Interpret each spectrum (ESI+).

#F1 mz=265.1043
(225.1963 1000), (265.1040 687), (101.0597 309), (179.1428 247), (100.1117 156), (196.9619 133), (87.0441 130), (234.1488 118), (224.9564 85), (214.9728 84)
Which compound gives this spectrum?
Small ions: 101.0597 C5H9O2+, 100.1117 C6H14N+, 87.0441 C4H7O2+. RT 8.5 min.

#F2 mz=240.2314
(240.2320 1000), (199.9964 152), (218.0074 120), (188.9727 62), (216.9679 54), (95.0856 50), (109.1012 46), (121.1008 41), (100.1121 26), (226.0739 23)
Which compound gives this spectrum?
Composition C15H30NO+; not identified further. This scan alone may not settle the call. RT 8.5 min.

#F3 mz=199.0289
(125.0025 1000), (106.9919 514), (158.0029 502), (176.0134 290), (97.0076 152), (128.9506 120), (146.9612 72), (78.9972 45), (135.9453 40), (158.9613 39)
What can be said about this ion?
Likely inorganic or metal-containing ion. This scan alone may not settle the call. Confidence 0.78. RT 8.5 min.

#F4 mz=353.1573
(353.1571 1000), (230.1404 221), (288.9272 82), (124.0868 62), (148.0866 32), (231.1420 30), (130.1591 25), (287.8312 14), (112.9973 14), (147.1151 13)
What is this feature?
Ion formula probably C16H26NaO7+. This ion alone may not settle the call. RT 8.5 min.

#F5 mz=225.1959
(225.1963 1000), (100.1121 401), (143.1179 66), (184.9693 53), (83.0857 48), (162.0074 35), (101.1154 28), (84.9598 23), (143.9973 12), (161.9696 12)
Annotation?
[M+H]+ of C13H24N2O, probably Dicyclohexylurea, O=C(NC1CCCCC1)NC1CCCCC1. Class: Organic carbonic acids and derivatives. This scan alone may not settle the call. Confidence 0.83. RT 8.5 min.
Peak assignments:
  225.1963: precursor
  143.1179: C7H15N2O+ loss of C6H10
  100.1121: C6H14N+
  83.0857: C6H11+
Candidates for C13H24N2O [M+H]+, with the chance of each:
  Dicyclohexylurea, O=C(NC1CCCCC1)NC1CCCCC1 (0.83)
  not listed (0.17)

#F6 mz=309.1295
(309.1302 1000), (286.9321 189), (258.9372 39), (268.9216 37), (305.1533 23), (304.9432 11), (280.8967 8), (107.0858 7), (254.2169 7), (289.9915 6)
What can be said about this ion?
Ion formula probably C14H22NaO6+. This scan alone may not settle the call. RT 8.7 min.

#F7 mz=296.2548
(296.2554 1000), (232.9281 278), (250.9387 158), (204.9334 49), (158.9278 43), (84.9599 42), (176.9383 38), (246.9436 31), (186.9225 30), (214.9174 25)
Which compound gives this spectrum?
Likely inorganic or metal-containing ion. Confidence 0.80. RT 8.7 min.

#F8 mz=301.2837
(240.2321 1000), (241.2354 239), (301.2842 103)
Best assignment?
[M+H]+ of C17H36N2O2; probably lauramidopropyl dimethylamine oxide, CCCCCCCCCCCC(=O)NCCC[N+](C)(C)[O-] or a near isomer. Confidence 0.76. RT 8.7 min.
Peak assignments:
  301.2842: precursor
  240.2321: C15H30NO+ loss of C2H7NO
Candidates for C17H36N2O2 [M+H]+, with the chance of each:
  lauramidopropyl dimethylamine oxide, CCCCCCCCCCCC(=O)NCCC[N+](C)(C)[O-] (0.76)
  not listed (0.24)

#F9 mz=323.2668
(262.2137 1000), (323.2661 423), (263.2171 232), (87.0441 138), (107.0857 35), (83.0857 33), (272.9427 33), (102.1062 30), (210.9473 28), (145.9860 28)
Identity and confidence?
[M+Na]+ of C17H36N2O2; probably lauramidopropyl dimethylamine oxide, CCCCCCCCCCCC(=O)NCCC[N+](C)(C)[O-] or a near isomer. This ion alone may not settle the call. Confidence 0.71. RT 8.7 min.
Peak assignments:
  323.2661: precursor
  262.2137: C15H29NNaO+ loss of C2H7NO
  87.0441: C4H7O2+

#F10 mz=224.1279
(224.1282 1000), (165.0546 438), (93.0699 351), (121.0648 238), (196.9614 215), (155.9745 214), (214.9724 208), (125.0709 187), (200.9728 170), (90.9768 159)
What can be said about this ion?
Composition C12H18NO3+; not identified further. RT 8.7 min.

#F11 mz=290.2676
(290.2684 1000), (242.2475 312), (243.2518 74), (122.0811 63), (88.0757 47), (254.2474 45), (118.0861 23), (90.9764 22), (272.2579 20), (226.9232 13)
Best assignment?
C16H36NO3+; most likely C16H35NO3 as [M+H]+. No structure assigned. Class: Organonitrogen compounds. Confidence 0.79. RT 8.7 min.
Peak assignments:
  290.2684: precursor
  272.2579: C16H34NO2+ loss of H2O
  254.2474: C16H32NO+ loss of 2 H2O
  242.2475: C15H32NO+ loss of CH4O2
  122.0811: C4H12NO3+
  118.0861: C5H12NO2+
  88.0757: C4H10NO+
Candidates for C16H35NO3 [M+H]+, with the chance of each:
  N,N-bis(2-hydroxyethyl)dodecan-1-amine oxide, CCCCCCCCCCCC[N+]([O-])(CCO)CCO (0.46)
  not listed (0.54)

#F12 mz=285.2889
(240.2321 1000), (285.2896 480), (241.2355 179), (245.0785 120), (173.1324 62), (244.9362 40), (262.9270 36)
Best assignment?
[M+H]+ of C17H36N2O; a weak lead is N-[3-(Dimethylamino)propyl]dodecanamide, CCCCCCCCCCCC(=O)NCCCN(C)C or something close to it. Confidence 0.56. RT 8.7 min.
Peak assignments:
  285.2896: precursor
  240.2321: C15H30NO+ loss of C2H7N
Candidates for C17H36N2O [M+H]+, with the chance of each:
  N-[3-(Dimethylamino)propyl]dodecanamide, CCCCCCCCCCCC(=O)NCCCN(C)C (0.56)
  not listed (0.44)

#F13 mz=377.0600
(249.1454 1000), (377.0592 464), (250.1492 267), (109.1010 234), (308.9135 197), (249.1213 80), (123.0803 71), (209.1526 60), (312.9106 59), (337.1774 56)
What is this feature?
Small ions: 109.1010 C8H13+. RT 8.7 min.

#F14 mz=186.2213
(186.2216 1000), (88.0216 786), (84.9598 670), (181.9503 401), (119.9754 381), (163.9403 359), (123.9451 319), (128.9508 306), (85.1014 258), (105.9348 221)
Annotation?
Composition C12H28N+; not identified further. This scan alone may not settle the call. Some main peaks are unassigned, so the spectrum may be mixed. RT 8.8 min.

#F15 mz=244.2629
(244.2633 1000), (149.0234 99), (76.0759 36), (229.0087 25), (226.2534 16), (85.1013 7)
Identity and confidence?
C15H34NO+; most likely C15H33NO as [M+H]+. No structure assigned. RT 8.9 min.

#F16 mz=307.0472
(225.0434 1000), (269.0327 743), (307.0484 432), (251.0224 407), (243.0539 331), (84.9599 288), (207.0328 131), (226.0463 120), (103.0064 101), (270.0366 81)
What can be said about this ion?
Likely metal adduct ion. Confidence 0.87. RT 8.9 min.

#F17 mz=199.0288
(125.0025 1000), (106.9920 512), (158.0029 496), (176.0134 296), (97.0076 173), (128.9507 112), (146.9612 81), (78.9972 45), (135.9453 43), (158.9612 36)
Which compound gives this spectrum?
Probably not a sample metabolite as such: iron adduct ion, FeC7H13NO2+. This scan alone may not settle the call. Confidence 0.95. RT 8.9 min.

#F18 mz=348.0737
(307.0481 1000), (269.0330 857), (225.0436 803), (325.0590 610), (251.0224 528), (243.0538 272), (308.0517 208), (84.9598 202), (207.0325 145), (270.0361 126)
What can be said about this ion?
Likely metal adduct ion. Confidence 0.64. RT 8.9 min.

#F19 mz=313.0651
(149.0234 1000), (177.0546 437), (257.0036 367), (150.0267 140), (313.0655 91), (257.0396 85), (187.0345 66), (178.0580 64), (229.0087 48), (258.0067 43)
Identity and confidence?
Ranked ion formulas (unconfirmed): C12H13N2O8+ (94% of fragment height). Losses from the precursor: C4H8 to 257.0036. RT 8.9 min.

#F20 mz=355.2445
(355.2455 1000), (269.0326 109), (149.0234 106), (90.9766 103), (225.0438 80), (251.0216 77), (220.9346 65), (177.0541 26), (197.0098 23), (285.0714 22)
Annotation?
Composition C18H36NaO5+; not identified further. This ion alone may not settle the call. RT 8.9 min.

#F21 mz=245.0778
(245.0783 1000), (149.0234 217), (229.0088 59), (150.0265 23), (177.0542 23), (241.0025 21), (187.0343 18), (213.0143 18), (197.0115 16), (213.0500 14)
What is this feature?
[M+Na]+ of C12H14O4, probably Diethyl phthalate, CCOC(=O)c1ccccc1C(=O)OCC. Class: Benzene and substituted derivatives. Confidence 0.79. RT 9.0 min.
Peak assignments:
  245.0783: precursor
  177.0542: C10H9O3+ loss of C2H5NaO
  149.0234: C8H5O3+ loss of C4H9NaO
Candidates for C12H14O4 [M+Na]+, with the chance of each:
  Diethyl phthalate, CCOC(=O)c1ccccc1C(=O)OCC (0.79)
  3,3-diethoxy-2-benzofuran-1-one, CCOC1(OCC)OC(=O)c2ccccc21 (0.09)
  diethyl benzene-1,4-dicarboxylate, CCOC(=O)c1ccc(C(=O)OCC)cc1 (0.04)
  diethyl (2E,6E)-octa-2,6-dien-4-ynedioate, CCOC(=O)C=CC#CC=CC(=O)OCC (0.03)
  not listed (0.05)

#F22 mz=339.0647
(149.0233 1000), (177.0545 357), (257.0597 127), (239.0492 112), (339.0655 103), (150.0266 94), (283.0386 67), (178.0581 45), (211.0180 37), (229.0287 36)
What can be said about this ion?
Probably not a sample metabolite as such: calcium adduct ion, CaC16H15N2O4+. Confidence 0.51. RT 9.0 min.

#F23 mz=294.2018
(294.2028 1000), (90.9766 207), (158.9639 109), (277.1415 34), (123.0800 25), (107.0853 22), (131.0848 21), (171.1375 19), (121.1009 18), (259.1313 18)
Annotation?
Ion formula probably C15H29NNaO3+. This ion alone may not settle the call. RT 9.0 min.

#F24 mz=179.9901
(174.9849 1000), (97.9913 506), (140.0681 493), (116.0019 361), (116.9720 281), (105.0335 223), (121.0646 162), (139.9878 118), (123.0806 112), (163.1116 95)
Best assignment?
Probably not a sample metabolite as such: calcium adduct ion, CaC5H6N3S+. Confidence 0.51. RT 9.0 min.

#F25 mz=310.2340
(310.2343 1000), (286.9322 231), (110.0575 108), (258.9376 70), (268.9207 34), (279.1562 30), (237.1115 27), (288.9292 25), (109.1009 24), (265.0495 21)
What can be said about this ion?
Ion formula probably C16H33NNaO3+. This scan alone may not settle the call. RT 9.0 min.

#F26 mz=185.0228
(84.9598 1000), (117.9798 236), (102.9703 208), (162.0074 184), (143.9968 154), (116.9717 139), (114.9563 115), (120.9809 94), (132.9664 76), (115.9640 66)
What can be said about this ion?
Likely inorganic or metal-containing ion. Confidence 0.80. RT 9.0 min.

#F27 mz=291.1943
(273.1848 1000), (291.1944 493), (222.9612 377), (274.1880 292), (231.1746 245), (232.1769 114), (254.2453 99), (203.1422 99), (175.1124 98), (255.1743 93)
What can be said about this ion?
Ion formula probably C18H27O3+. Confidence 0.64. RT 9.1 min.
Peak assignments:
  291.1944: precursor
  273.1848: C18H25O2+ loss of H2O
  255.1743: C18H23O+ loss of 2 H2O
  231.1746: C16H23O+ loss of C2H4O2
  203.1422: C14H19O+ loss of C4H8O2
  175.1124: C12H15O+

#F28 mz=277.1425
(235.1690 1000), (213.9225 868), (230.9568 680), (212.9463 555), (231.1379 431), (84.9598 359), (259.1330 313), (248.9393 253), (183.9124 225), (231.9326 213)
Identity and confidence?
Ion formula probably C16H21O4+. This scan alone may not settle the call. Some main peaks are unassigned, so the spectrum may be mixed. RT 9.1 min.

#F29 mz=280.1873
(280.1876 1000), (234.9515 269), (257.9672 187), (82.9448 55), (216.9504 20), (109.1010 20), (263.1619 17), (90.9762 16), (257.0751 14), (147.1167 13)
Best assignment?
Likely inorganic or metal-containing ion. Confidence 0.80. RT 9.1 min.

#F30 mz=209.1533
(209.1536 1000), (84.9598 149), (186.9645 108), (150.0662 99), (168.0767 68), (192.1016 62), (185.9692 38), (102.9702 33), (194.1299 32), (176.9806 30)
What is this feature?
Composition C13H21O2+; not identified further. This scan alone may not settle the call. RT 9.1 min.

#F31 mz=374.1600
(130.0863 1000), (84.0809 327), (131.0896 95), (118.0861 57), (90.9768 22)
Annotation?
Ranked ion formulas (unconfirmed): C20H24NO6+ (70% of fragment height). Under C20H24NO6+: assigned ions: 130.0863 C6H12NO2+, 118.0861 C5H12NO2+, 84.0809 C5H10N+. RT 9.1 min.

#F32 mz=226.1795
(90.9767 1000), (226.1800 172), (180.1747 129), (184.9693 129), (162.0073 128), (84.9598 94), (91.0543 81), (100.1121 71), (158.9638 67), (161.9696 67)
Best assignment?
Ion formula probably C13H24NO2+. This scan alone may not settle the call. Some main peaks are unassigned, so the spectrum may be mixed. RT 9.1 min.

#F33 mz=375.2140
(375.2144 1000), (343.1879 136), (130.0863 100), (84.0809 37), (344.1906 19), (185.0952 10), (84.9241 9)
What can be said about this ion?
Losses from the precursor: CH4O to 343.1879. Small ions: 130.0863 C6H12NO2+, 84.0809 C5H10N+. Commonly read as 84.0809 (lysine or pipecolate immonium), though other structures fit. RT 9.2 min.

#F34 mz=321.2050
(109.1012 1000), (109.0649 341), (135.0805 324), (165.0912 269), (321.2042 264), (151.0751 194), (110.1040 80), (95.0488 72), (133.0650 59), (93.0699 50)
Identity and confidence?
C19H29O4+; most likely C19H28O4 as [M+H]+. No structure assigned. Confidence 0.85. RT 9.2 min.
Peak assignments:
  321.2042: precursor
  165.0912: C10H13O2+
  151.0751: C9H11O2+
  135.0805: C9H11O+
  133.0650: C9H9O+
  109.1012: C8H13+
  109.0649: C7H9O+
  95.0488: C6H7O+
  93.0699: C7H9+

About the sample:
Source given for the study: environmental samples
Mass spectrometer: Q Exactive
Preparation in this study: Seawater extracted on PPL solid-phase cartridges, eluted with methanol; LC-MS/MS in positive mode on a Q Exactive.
Material: seawater dissolved organic matter
Extract: PPL solid-phase extraction
Method: positive mode
Study: Marine DOM Hawaii K-Bay Survey
Keywords: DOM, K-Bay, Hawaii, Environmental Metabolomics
